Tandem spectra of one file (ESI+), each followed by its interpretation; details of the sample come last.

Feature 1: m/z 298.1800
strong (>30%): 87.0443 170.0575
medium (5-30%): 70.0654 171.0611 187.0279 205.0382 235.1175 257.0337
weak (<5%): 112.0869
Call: Ion formula probably C19H24NO2+. tR 63 s.

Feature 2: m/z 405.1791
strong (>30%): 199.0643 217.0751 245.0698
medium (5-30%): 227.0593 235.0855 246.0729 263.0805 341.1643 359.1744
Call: Formula candidates: C16H29N4O6S+ (score 0.11, explains 97%). tR 64 s.

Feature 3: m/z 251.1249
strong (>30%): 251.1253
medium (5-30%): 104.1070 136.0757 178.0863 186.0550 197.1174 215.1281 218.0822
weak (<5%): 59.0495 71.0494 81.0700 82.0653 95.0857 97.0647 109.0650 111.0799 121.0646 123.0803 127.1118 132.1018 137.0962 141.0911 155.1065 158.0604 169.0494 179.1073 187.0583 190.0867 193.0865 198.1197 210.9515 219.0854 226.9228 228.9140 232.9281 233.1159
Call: Ion formula probably C12H20NaO4+. This ion alone may not settle the call. tR 72 s.

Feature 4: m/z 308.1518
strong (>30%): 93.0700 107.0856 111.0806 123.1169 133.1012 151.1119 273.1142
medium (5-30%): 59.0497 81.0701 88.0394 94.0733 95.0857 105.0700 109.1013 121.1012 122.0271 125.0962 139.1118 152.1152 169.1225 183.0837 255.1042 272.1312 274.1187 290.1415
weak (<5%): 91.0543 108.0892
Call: Formula candidates: C13H26NO5S+ (score 0.87, explains 97%). The first would be C13H25NO5S as [M+H]+. If C13H26NO5S+: assigned ions: 290.1415 C13H24NO4S+, 273.1142 C13H21O4S+, 272.1312 C13H22NO3S+, 255.1042 C13H19O3S+, 183.0837 C10H15OS+, 169.1225 C10H17O2+, 151.1119 C10H15O+, 139.1118 C9H15O+, 133.1012 C10H13+, 125.0962 C8H13O+, 123.1169 C9H15+, 122.0271 C3H8NO2S+, 121.1012 C9H13+, 111.0806 C7H11O+, 109.1013 C8H13+, 107.0856 C8H11+, 105.0700 C8H9+, 95.0857 C7H11+, 93.0700 C7H9+, 91.0543 C7H7+, 88.0394 C3H6NO2+, 81.0701 C6H9+, 59.0497 C3H7O+. Mass differences fit H2O to 290.1415, H2O + NH3 to 273.1142, 2 H2O to 272.1312. tR 73 s.

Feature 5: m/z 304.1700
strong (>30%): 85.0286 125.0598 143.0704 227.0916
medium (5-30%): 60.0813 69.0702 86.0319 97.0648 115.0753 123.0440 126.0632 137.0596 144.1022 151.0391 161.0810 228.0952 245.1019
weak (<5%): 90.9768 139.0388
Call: Fragments with one fitting formula: 144.1022 C7H14NO2+, 85.0286 C4H5O2+, 69.0702 C5H9+, 60.0813 C3H10N+. Often a marker: 85.0286 (the acylcarnitine marker); isomers are possible. tR 74 s.

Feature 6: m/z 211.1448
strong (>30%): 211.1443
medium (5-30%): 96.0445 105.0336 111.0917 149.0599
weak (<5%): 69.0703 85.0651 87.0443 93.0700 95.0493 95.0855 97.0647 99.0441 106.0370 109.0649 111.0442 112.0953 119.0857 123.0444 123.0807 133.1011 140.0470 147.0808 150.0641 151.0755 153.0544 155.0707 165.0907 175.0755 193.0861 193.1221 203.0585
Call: Ion formula probably C11H19N2O2+. A better scan would help confirm this. Estimated probability 0.81. tR 84 s.
Peaks: m/z 211.1443 C11H19N2O2+ (precursor); m/z 165.0907 C10H13O2+; m/z 151.0755 C9H11O2+; m/z 147.0808 C10H11O+; m/z 133.1011 C10H13+; m/z 123.0807 C8H11O+; m/z 123.0444 C7H7O2+; m/z 119.0857 C9H11+; m/z 111.0917 C6H11N2+; m/z 111.0442 C6H7O2+; m/z 109.0649 C7H9O+; m/z 105.0336 C7H5O+; m/z 99.0441 C5H7O2+; m/z 97.0647 C6H9O+; m/z 96.0445 C5H6NO+; m/z 95.0855 C7H11+; m/z 95.0493 C6H7O+; m/z 93.0700 C7H9+; m/z 87.0443 C4H7O2+; m/z 85.0651 C5H9O+; m/z 69.0703 C5H9+

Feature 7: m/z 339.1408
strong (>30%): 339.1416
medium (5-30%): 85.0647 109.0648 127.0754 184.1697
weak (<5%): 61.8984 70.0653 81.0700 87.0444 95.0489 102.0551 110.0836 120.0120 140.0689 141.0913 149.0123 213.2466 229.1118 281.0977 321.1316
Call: C15H24NaO7+; most likely C15H24O7 as [M+Na]+. No structure assigned. A better scan would help confirm this. Estimated probability 0.72. tR 89 s.
Peaks: m/z 339.1416 C15H24NaO7+ (precursor); m/z 321.1316 C15H22NaO6+; m/z 141.0913 C8H13O2+; m/z 127.0754 C7H11O2+; m/z 109.0648 C7H9O+; m/z 95.0489 C6H7O+; m/z 87.0444 C4H7O2+; m/z 85.0647 C5H9O+; m/z 81.0700 C6H9+

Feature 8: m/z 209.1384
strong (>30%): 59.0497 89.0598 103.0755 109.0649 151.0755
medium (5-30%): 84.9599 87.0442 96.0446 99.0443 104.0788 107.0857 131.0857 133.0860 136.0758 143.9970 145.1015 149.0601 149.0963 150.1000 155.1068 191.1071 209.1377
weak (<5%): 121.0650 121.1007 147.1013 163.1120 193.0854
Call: [M+H]+ of C9H20O5; a weak lead is COCCOCCOCCOCCO or something close to it. Estimated probability 0.52. tR 89 s.
Peaks: m/z 209.1377 C9H21O5+ (precursor); m/z 155.1068 C9H15O2+; m/z 147.1013 C7H15O3+; m/z 133.0860 C6H13O3+; m/z 121.0650 C8H9O+; m/z 109.0649 C7H9O+; m/z 107.0857 C8H11+; m/z 103.0755 C5H11O2+; m/z 99.0443 C5H7O2+; m/z 89.0598 C4H9O2+; m/z 87.0442 C4H7O2+; m/z 59.0497 C3H7O+
Possible structures for C9H20O5 [M+H]+ (probability): COCCOCCOCCOCCO: 0.42; something else: 0.58

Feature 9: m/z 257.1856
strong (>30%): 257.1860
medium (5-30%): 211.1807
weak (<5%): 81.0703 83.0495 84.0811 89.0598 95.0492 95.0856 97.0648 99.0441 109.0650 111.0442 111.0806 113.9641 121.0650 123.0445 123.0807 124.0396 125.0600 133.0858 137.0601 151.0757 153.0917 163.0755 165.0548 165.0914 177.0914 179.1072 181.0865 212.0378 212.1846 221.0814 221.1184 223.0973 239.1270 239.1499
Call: C13H25N2O3+; most likely C13H24N2O3 as [M+H]+. No structure assigned. Estimated probability 0.80. tR 89 s.
Peaks: m/z 257.1860 C13H25N2O3+ (precursor); m/z 211.1807 C12H23N2O+; m/z 179.1072 C11H15O2+; m/z 165.0914 C10H13O2+; m/z 153.0917 C9H13O2+; m/z 137.0601 C8H9O2+; m/z 125.0600 C7H9O2+; m/z 124.0396 C6H6NO2+; m/z 123.0807 C8H11O+; m/z 123.0445 C7H7O2+; m/z 121.0650 C8H9O+; m/z 111.0806 C7H11O+; m/z 111.0442 C6H7O2+; m/z 109.0650 C7H9O+; m/z 99.0441 C5H7O2+; m/z 97.0648 C6H9O+; m/z 95.0856 C7H11+; m/z 95.0492 C6H7O+; m/z 84.0811 C5H10N+; m/z 83.0495 C5H7O+; m/z 81.0703 C6H9+
Possible structures for C13H24N2O3 [M+H]+ (probability): 2-amino-6-(cyclohexanecarbonylamino)hexanoic acid, NC(CCCCNC(=O)C1CCCCC1)C(=O)O: 0.11; CCCCCC=CCNC(CCC(N)=O)C(=O)O: 0.03; something else: 0.86

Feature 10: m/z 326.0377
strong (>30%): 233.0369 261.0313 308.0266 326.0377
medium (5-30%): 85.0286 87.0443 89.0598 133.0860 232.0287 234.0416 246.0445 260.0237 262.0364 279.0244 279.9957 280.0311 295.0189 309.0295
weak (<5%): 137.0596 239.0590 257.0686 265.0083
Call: Likely Urothion, CSc1c(C(O)CO)sc2nc3nc(N)[nH]c(=O)c3nc12 (C11H11N5O3S2, [M+H]+). Estimated probability 0.73. tR 90 s.
Peaks: m/z 326.0377 C11H12N5O3S2+ (precursor); m/z 308.0266 C11H10N5O2S2+; m/z 295.0189 C10H9N5O2S2+•; m/z 280.0311 C10H10N5OS2+; m/z 279.9957 C9H6N5O2S2+; m/z 279.0244 C10H9N5OS2+•; m/z 261.0313 C10H7N5O2S+•; m/z 260.0237 C10H6N5O2S+; m/z 246.0445 C10H8N5OS+; m/z 239.0590 C9H11N4O2S+; m/z 232.0287 C9H6N5OS+; m/z 137.0596 C8H9O2+; m/z 87.0443 C4H7O2+; m/z 85.0286 C4H5O2+
Possible structures for C11H11N5O3S2 [M+H]+ (probability): Urothion, CSc1c(C(O)CO)sc2nc3nc(N)[nH]c(=O)c3nc12: 0.73; something else: 0.27

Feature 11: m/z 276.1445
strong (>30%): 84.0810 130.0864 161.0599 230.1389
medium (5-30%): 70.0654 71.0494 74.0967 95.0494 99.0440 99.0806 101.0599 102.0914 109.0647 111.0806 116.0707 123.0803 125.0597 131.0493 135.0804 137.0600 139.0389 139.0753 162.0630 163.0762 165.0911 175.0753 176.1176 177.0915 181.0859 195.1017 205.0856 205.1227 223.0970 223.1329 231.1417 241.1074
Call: Ion formula probably C12H22NO6+. This spectrum alone may not be enough to confirm it. Estimated probability 0.69. tR 90 s.
Peaks: m/z 241.1074 C12H17O5+; m/z 230.1389 C11H20NO4+; m/z 223.0970 C12H15O4+; m/z 205.0856 C12H13O3+; m/z 195.1017 C11H15O3+; m/z 181.0859 C10H13O3+; m/z 177.0915 C11H13O2+; m/z 175.0753 C11H11O2+; m/z 165.0911 C10H13O2+; m/z 163.0762 C10H11O2+; m/z 161.0599 C10H9O2+; m/z 139.0753 C8H11O2+; m/z 139.0389 C7H7O3+; m/z 137.0600 C8H9O2+; m/z 135.0804 C9H11O+; m/z 131.0493 C9H7O+; m/z 130.0864 C6H12NO2+; m/z 125.0597 C7H9O2+; m/z 123.0803 C8H11O+; m/z 116.0707 C5H10NO2+; m/z 111.0806 C7H11O+; m/z 109.0647 C7H9O+; m/z 102.0914 C5H12NO+; m/z 101.0599 C5H9O2+; m/z 99.0806 C6H11O+; m/z 99.0440 C5H7O2+; m/z 95.0494 C6H7O+; m/z 84.0810 C5H10N+; m/z 74.0967 C4H12N+; m/z 71.0494 C4H7O+; m/z 70.0654 C4H8N+

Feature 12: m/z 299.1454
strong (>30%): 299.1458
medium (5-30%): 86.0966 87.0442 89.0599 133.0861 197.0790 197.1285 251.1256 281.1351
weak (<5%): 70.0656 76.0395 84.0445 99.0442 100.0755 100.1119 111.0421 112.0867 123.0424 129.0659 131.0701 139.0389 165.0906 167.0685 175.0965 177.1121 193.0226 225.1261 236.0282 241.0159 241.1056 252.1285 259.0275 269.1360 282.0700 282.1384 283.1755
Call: Formula candidates: C11H19N6O4+ (score 0.45, explains 78%); C10H23N2O8+ (score 0.21, explains 51%). Mass differences fit H2O to 281.1351. Fragments with one fitting formula: 112.0867 C5H10N3+, 99.0442 C5H7O2+, 89.0599 C4H9O2+, 87.0442 C4H7O2+, 86.0966 C5H12N+, 84.0445 C4H6NO+, 76.0395 C2H6NO2+, 70.0656 C4H8N+. Often a marker: 89.0599 (polyethylene glycol unit), 86.0966 (leucine or isoleucine immonium), 84.0445 (glutamate or glutamine fragment); isomers are possible. tR 92 s.

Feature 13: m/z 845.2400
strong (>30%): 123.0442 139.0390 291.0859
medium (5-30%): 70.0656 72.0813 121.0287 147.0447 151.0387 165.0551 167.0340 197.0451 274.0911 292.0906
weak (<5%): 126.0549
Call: Fragments with one fitting formula: 123.0442 C7H7O2+, 72.0813 C4H10N+, 70.0656 C4H8N+. tR 93 s.

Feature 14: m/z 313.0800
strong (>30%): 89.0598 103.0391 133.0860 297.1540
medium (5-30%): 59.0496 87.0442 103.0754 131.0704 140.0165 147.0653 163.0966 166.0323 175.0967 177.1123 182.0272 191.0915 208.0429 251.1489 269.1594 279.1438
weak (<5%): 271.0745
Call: Fragments with one fitting formula: 103.0391 C4H7O3+, 89.0598 C4H9O2+, 87.0442 C4H7O2+, 59.0496 C3H7O+. Often a marker: 89.0598 (polyethylene glycol unit); isomers are possible. tR 95 s.

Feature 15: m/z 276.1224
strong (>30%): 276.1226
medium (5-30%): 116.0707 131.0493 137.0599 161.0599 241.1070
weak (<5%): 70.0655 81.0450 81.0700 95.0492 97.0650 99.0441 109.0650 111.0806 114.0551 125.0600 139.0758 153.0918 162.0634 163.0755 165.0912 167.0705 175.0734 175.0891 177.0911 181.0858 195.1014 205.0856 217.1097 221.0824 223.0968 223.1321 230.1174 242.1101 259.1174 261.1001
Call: C15H18NO4+; most likely C15H17NO4 as [M+H]+. No structure assigned. Estimated probability 0.83. tR 97 s.
Peaks: m/z 276.1226 C15H18NO4+ (precursor); m/z 261.1001 C14H15NO4+•; m/z 230.1174 C14H16NO2+; m/z 223.0968 C12H15O4+; m/z 205.0856 C12H13O3+; m/z 195.1014 C11H15O3+; m/z 181.0858 C10H13O3+; m/z 177.0911 C11H13O2+; m/z 167.0705 C9H11O3+; m/z 165.0912 C10H13O2+; m/z 163.0755 C10H11O2+; m/z 161.0599 C10H9O2+; m/z 153.0918 C9H13O2+; m/z 139.0758 C8H11O2+; m/z 137.0599 C8H9O2+; m/z 131.0493 C9H7O+; m/z 125.0600 C7H9O2+; m/z 116.0707 C5H10NO2+; m/z 114.0551 C5H8NO2+; m/z 111.0806 C7H11O+; m/z 109.0650 C7H9O+; m/z 99.0441 C5H7O2+; m/z 97.0650 C6H9O+; m/z 95.0492 C6H7O+; m/z 81.0700 C6H9+; m/z 70.0655 C4H8N+
Possible structures for C15H17NO4 [M+H]+ (probability): COc1cc(C=CC=[N+]2CCCC2C(=O)[O-])ccc1O: 0.51; something else: 0.49

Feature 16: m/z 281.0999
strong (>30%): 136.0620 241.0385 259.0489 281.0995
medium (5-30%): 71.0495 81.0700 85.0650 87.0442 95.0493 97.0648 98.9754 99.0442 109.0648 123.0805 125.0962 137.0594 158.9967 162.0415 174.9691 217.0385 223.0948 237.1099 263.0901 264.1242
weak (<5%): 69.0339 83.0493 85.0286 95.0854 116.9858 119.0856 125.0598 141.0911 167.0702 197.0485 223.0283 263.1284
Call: Composition C12H18NaO6+; not identified further. This ion alone may not settle the call. tR 98 s.

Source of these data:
Sample origin: Homo sapiens
MS platform: Q Exactive
Study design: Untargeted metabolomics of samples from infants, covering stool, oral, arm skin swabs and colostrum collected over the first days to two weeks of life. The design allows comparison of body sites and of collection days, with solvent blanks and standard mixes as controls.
Sample metadata: extract: ethanol-water (9:1); time: day 2; material: feces; method: C18 reverse phase, positive ESI, Q Exactive
Keywords: SEED, untargeted metabolomics, fecal
Accession: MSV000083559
